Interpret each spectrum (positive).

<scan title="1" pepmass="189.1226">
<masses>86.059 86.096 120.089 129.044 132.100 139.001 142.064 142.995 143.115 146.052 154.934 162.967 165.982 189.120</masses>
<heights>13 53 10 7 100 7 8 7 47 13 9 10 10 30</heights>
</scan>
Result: Ion formula C8H17N2O3+; adduct and structure open. This scan alone may not settle the call. It comes off at 38 s.

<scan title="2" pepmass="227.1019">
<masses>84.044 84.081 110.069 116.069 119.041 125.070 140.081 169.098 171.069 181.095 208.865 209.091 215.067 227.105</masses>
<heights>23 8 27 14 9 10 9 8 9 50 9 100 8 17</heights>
<assignment>"C4H6NO+ (loss of C6H9NO3)" "C5H10N+ (loss of C5H5NO4)" "" "C5H10NO2+ (loss of C5H5NO2)" "" "C6H9N2O+ (loss of C4H6O3)" "" "" "" "C9H13N2O2+ (loss of CH2O2)" "" "C10H13N2O3+ (loss of H2O)" "" ""</assignment>
</scan>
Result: Likely formula C10H14N2O4 ([M+H]+, ion C10H15N2O4+). It comes off at 35 s.

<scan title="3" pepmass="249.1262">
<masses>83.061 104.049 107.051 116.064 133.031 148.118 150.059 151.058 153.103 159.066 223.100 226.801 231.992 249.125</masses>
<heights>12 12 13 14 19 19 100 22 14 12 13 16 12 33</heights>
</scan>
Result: By mass alone: 83.061 C4H7N2+. Tentative formulas, best first: C10H21N2O3S+ (score 0.12, explains 46%). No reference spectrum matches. It comes off at 32 s.

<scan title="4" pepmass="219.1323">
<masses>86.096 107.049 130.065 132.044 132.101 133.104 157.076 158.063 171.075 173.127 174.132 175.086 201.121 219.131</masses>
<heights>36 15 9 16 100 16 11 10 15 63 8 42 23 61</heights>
<assignment>"C5H12N+ (loss of C4H7NO4)" "C7H7O+ (loss of C2H12N2O3)" "C9H8N+ (loss of H11NO4)" "" "C6H14NO2+ (loss of C3H5NO2)" "" "" "" "C7H11N2O3+ (loss of C2H8O)" "C8H17N2O2+ (loss of CH2O2)" "" "" "C9H17N2O3+ (loss of H2O)" "C9H19N2O4+ precursor"</assignment>
</scan>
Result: Tentatively Serylleucine, CC(C)CC(NC(=O)C(N)CO)C(=O)O or a related isomer (C9H18N2O4, [M+H]+). Class: Carboxylic acids and derivatives. It comes off at 31 s.
Candidates for C9H18N2O4 [M+H]+, with the chance of each: 0.56 Serylleucine, CC(C)CC(NC(=O)C(N)CO)C(=O)O; 0.07 Ser-Ile, CCC(C)C(NC(=O)C(N)CO)C(=O)O; 0.37 other

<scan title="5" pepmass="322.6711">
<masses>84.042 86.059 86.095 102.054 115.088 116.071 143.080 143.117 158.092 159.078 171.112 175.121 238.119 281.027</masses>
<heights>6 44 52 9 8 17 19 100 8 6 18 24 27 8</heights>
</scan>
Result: By mass alone: 116.071 C5H10NO2+, 102.054 C4H8NO2+, 86.059 C4H8NO+. No confident formula. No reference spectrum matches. It comes off at 36 s.

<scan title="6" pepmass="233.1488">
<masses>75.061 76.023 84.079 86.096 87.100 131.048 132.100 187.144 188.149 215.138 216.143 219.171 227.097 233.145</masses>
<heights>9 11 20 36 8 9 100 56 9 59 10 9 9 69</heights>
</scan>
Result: Mass differences fit H2O to 215.138. By mass alone: 86.096 C5H12N+. No confident formula. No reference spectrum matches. It comes off at 35 s.

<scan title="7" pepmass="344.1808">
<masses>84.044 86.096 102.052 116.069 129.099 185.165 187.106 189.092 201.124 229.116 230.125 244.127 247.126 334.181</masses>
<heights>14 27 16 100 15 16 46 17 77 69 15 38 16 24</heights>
<assignment>"C4H6NO+" "C5H12N+" "" "C5H10NO2+" "" "C10H21N2O+ (loss of C5H5NO5)" "" "C12H13O2+ (loss of C3H13N3O4)" "C9H17N2O3+ (loss of C6H9NO3)" "C10H17N2O4+ (loss of C5H9NO2)" "" "C10H18N3O4+ (loss of C5H8O2)" "" ""</assignment>
</scan>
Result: Likely formula C15H25N3O6 ([M+H]+, ion C15H26N3O6+). It comes off at 34 s.
Candidates for C15H25N3O6 [M+H]+, with the chance of each: 0.15 Asp-Leu-Pro, CC(C)CC(NC(=O)C(N)CC(=O)O)C(=O)N1CCCC1C(=O)O; 0.15 Leu-Asp-Pro, CC(C)CC(N)C(=O)NC(CC(=O)O)C(=O)N1CCCC1C(=O)O; 0.10 Glu-Val-Pro, CC(C)C(NC(=O)C(N)CCC(=O)O)C(=O)N1CCCC1C(=O)O; 0.05 Asp-Ile-Pro, CCC(C)C(NC(=O)C(N)CC(=O)O)C(=O)N1CCCC1C(=O)O; 0.55 other

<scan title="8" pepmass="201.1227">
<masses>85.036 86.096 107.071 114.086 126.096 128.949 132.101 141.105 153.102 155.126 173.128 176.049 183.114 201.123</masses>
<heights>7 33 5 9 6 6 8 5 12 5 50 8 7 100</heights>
<assignment>"" "C5H12N+ (loss of C4H5NO3)" "C4H11O3+ (loss of C5H6N2)" "" "" "" "C6H14NO2+ (loss of C3H3NO)" "" "C8H13N2O+ (loss of CH4O2)" "" "C8H17N2O2+ (loss of CO)" "" "" "C9H17N2O3+ precursor"</assignment>
</scan>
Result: Likely formula C9H16N2O3 ([M+H]+, ion C9H17N2O3+). This scan alone may not settle the call. It comes off at 38 s.
Candidates for C9H16N2O3 [M+H]+, with the chance of each: 0.33 CC(C)CC1N=C(O)C(CO)N=C1O; 0.09 Cyclo-(Ile-Ser), CCC(C)C1NC(=O)C(CO)NC1=O; 0.03 3-[(1R)-1-hydroxyethyl]-6-propan-2-ylpiperazine-2,5-dione, CC(C)C1NC(=O)C(C(C)O)NC1=O; 0.55 other

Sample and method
Study organism: Homo sapiens
Instrument: maXis
Study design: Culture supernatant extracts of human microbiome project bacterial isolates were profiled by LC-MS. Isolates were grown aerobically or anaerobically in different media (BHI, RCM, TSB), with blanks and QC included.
Extract: SPE, 100% methanol elution
Strain: Clostridium symbiosum WAL-14163
Setting: anaerobic
Method: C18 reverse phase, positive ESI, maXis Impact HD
Medium: brain heart infusion broth
Material: culture supernatant
Title: HMP cultures full set
Repository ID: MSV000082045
